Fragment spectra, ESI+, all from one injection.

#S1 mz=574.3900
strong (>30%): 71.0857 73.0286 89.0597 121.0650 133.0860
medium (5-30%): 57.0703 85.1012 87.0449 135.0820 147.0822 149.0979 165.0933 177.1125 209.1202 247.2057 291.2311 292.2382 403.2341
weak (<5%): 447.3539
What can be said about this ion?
[M+NH4]+ of C30H52O9; a weak lead is CCCCCCCCCc1ccc(OCCOCCOCCOCCOCCOCCOCCC(=O)O)cc1 or something close to it. (p = 0.52). Elutes at 5.5 min.
Ranked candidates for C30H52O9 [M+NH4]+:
0.21 CCCCCCCCCc1ccc(OCCOCCOCCOCCOCCOCCOCCC(=O)O)cc1
0.05 CCCCCCCCCc1ccc(OCCOCCOCCOCCOCCOCCOCCOC=O)cc1 (in silico)
0.74 none of these
Assigned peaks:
403.2341 C20H35O8+
291.2311 C19H31O2+
247.2057 C17H27O+
177.1125 C8H17O4+
133.0860 C6H13O3+
121.0650 C8H9O+
89.0597 C4H9O2+
87.0449 C4H7O2+
85.1012 C6H13+
73.0286 C3H5O2+
71.0857 C5H11+
57.0703 C4H9+

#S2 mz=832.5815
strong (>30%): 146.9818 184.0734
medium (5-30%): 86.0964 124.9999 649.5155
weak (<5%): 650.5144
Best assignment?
Tentative composition C46H84NNaO8P+. Likely class: Glycerophospholipids. (p = 0.81). Elutes at 5.6 min.
Assigned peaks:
146.9818 C2H5NaO4P+
86.0964 C5H12N+

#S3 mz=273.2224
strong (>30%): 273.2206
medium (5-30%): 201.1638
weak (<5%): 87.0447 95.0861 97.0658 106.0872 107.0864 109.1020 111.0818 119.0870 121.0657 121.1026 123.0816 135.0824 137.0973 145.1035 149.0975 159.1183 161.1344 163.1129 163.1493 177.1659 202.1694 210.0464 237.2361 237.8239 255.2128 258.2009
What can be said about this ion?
Ion C19H29O+, likely [M+H]+ of C19H28O; structure open. (p = 0.87). Elutes at 5.6 min.
Assigned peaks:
273.2206 precursor
255.2128 C19H27+ (H2O lost)
201.1638 C15H21+ (C4H8O lost)
163.1493 C12H19+
163.1129 C11H15O+
137.0973 C9H13O+
123.0816 C8H11O+
121.0657 C8H9O+
109.1020 C8H13+
107.0864 C8H11+
97.0658 C6H9O+
95.0861 C7H11+

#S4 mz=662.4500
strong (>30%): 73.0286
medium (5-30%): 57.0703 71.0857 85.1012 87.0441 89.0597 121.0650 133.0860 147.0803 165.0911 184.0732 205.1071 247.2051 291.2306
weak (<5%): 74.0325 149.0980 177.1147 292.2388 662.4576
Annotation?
Ion C34H64NO11+, likely [M+NH4]+ of C34H60O11; structure open. (p = 0.89). Elutes at 5.5 min.
Ranked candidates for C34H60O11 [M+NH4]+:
0.14 CCCCCCCCCc1ccc(OCCOCCOCCOCCOCCOCCOCCOCCOCCOC=O)cc1 (in silico)
0.13 CCCCCCCCCc1ccc(OCCOCCOCCOCCOCCOCCOCCOCCOCCC(=O)O)cc1
0.05 CCCCCCCCCc1ccc(OCCOCCOCCOCCOCCOCCOCCOCCOCC(=O)OC)cc1
0.68 none of these
Assigned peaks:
291.2306 C19H31O2+
247.2051 C17H27O+
205.1071 C9H17O5+
184.0732 C9H12O4+•
165.0911 C10H13O2+
147.0803 C10H11O+
133.0860 C6H13O3+
121.0650 C8H9O+
89.0597 C4H9O2+
87.0441 C4H7O2+
85.1012 C6H13+
73.0286 C3H5O2+
71.0857 C5H11+
57.0703 C4H9+

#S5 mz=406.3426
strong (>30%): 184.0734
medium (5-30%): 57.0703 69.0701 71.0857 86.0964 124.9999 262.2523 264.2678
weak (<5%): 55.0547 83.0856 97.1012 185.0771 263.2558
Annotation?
Not annotated. Elutes at 5.5 min.

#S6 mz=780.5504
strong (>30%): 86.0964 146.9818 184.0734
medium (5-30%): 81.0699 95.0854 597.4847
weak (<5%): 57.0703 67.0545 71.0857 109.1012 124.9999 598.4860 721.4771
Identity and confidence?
Tentatively the lipid PC 36:5 (C44H78NO8P, [M+H]+). (p = 0.68). Elutes at 5.3 min.
Assigned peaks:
721.4771 C41H70O8P+ (C3H9N lost)
184.0734 C5H15NO4P+
124.9999 C2H6O4P+
95.0854 C7H11+
86.0964 C5H12N+
81.0699 C6H9+
71.0857 C5H11+
67.0545 C5H7+
57.0703 C4H9+

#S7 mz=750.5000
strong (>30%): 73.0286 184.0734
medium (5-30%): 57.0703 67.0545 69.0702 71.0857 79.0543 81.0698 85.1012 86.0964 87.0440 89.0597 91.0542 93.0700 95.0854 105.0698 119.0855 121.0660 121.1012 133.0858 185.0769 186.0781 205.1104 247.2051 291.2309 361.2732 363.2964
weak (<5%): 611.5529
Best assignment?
No annotation. Elutes at 5.5 min.

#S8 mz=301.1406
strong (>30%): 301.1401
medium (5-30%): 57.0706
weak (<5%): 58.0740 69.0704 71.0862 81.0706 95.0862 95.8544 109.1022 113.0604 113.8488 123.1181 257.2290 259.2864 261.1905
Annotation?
Tentative composition C16H22NaO4+. (p = 0.74). Elutes at 5.3 min.
Assigned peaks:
301.1401 precursor
123.1181 C9H15+
113.0604 C6H9O2+
109.1022 C8H13+
95.0862 C7H11+
81.0706 C6H9+
71.0862 C5H11+
69.0704 C5H9+
57.0706 C4H9+

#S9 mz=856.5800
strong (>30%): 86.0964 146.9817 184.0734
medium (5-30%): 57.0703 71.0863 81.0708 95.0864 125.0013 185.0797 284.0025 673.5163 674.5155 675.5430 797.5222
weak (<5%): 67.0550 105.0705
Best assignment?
Tentative composition C48H84NNaO8P+. Likely class: Glycerophospholipids. (p = 0.52). Elutes at 5.5 min.
Assigned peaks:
146.9817 C2H5NaO4P+
95.0864 C7H11+
86.0964 C5H12N+
81.0708 C6H9+
71.0863 C5H11+
67.0550 C5H7+
57.0703 C4H9+

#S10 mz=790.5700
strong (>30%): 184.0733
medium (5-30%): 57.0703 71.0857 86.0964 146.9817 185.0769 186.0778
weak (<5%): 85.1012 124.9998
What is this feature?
Tentative composition C44H82NNaO7P+. Likely class: Glycerophospholipids. (p = 0.56). Elutes at 5.4 min.
Assigned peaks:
146.9817 C2H5NaO4P+
86.0964 C5H12N+
85.1012 C6H13+
71.0857 C5H11+
57.0703 C4H9+

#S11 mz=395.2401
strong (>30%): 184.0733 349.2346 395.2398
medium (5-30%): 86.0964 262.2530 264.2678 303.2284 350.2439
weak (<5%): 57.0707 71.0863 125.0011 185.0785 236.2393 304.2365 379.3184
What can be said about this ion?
Neutral losses: CH2O2 to 349.2346. Elutes at 5.2 min.

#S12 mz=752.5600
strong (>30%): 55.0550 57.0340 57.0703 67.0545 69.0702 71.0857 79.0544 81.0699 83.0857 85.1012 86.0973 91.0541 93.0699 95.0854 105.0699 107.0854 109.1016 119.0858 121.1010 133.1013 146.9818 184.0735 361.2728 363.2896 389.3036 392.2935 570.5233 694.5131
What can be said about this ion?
Ion formula C43H79NO7P+; adduct and structure open. This scan alone may not settle the call. (p = 0.96). Elutes at 5.5 min.
Assigned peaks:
694.5131 C40H73NO6P+ (C3H6O lost)
570.5233 C38H68NO2+
389.3036 C25H41O3+
363.2896 C23H39O3+
361.2728 C23H37O3+
184.0735 C5H15NO4P+
133.1013 C10H13+
121.1010 C9H13+
119.0858 C9H11+
109.1016 C8H13+
107.0854 C8H11+
105.0699 C8H9+
95.0854 C7H11+
93.0699 C7H9+
91.0541 C7H7+
86.0973 C5H12N+
85.1012 C6H13+
83.0857 C6H11+
81.0699 C6H9+
79.0544 C6H7+
71.0857 C5H11+
69.0702 C5H9+
67.0545 C5H7+
57.0703 C4H9+
57.0340 C3H5O+
55.0550 C4H7+

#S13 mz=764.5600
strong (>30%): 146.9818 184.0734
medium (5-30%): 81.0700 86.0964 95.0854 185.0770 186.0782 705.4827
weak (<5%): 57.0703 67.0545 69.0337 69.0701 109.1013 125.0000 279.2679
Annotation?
Tentative composition C42H80NNaO7P+. Likely class: Glycerophospholipids. (p = 0.85). Elutes at 5.6 min.
Assigned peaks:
705.4827 C39H71NaO7P+ (C3H9N lost)
146.9818 C2H5NaO4P+
95.0854 C7H11+
86.0964 C5H12N+
81.0700 C6H9+
69.0337 C4H5O+
67.0545 C5H7+

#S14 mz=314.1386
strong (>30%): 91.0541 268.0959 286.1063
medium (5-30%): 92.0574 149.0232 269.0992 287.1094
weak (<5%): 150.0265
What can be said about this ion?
[M+H]+ of C18H19NO4, probably Coumarin 314, CCOC(=O)c1cc2cc3c4c(c2oc1=O)CCCN4CCC3. Likely class: Coumarins and derivatives. (p = 0.88). Elutes at 5.3 min.
Ranked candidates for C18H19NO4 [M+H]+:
0.88 Coumarin 314, CCOC(=O)c1cc2cc3c4c(c2oc1=O)CCCN4CCC3
0.12 none of these
Assigned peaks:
286.1063 C16H16NO4+ (C2H4 lost)
268.0959 C16H14NO3+ (C2H6O lost)
149.0232 C8H5O3+
91.0541 C7H7+ benzyl/tropylium

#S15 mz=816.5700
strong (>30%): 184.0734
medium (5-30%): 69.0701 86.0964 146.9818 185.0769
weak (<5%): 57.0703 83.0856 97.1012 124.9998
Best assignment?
Probably PC 36:3;O2, C44H82NO10P, as [M+H]+. (p = 0.82). Elutes at 5.4 min.
Assigned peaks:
184.0734 C5H15NO4P+
124.9998 C2H6O4P+
86.0964 C5H12N+
83.0856 C6H11+
69.0701 C5H9+

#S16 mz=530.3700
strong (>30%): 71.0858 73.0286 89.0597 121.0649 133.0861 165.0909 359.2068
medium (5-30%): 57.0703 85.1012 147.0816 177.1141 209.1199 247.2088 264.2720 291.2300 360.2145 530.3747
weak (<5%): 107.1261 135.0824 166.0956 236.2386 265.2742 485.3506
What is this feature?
[M+NH4]+ of C28H48O8; a weak lead is CCCCCCCCc1ccc(OCCOCCOCCOCCOCCOCCOCC=O)cc1 or something close to it. (p = 0.51). Elutes at 5.5 min.
Assigned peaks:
530.3747 precursor
485.3506 C27H49O7+ (CH3NO lost)
359.2068 C18H31O7+
291.2300 C19H31O2+
209.1199 C15H15N+•
165.0909 C10H13O2+
147.0816 C10H11O+
121.0649 C8H9O+
85.1012 C6H13+
73.0286 C3H5O2+
71.0858 C5H11+
57.0703 C4H9+

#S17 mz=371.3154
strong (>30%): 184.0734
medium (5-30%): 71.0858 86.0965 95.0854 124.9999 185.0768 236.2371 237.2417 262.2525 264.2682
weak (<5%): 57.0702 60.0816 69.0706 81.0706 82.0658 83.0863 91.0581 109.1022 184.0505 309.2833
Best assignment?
No confident match or formula. Elutes at 5.5 min.

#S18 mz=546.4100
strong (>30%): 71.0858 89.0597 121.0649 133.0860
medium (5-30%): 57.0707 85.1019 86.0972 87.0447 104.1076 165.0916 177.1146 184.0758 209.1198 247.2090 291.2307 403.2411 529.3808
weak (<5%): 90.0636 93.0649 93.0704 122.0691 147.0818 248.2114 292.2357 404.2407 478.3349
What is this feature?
Ranked ion formulas (unconfirmed): C28H56N3O7+ 0.46. Elutes at 5.3 min.

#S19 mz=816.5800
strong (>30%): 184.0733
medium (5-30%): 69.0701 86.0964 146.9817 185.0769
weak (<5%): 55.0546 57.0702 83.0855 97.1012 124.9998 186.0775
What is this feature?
Tentatively the lipid PC 36:3;O2 (C44H82NO10P, [M+H]+). This scan alone may not settle the call. (p = 0.69). Elutes at 5.3 min.
Assigned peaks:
184.0733 C5H15NO4P+
124.9998 C2H6O4P+
86.0964 C5H12N+
83.0855 C6H11+
69.0701 C5H9+

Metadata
Acquired on: Q Exactive
Preparation in this study: C18 reversed-phase UHPLC on a Thermo Q Exactive, positive polarity LC-MS/MS acquisition.
Sample: method: C18 RP-UHPLC, positive mode, Q Exactive; run type: standard
Study: ONR HumanStudy
Keywords: Sleep
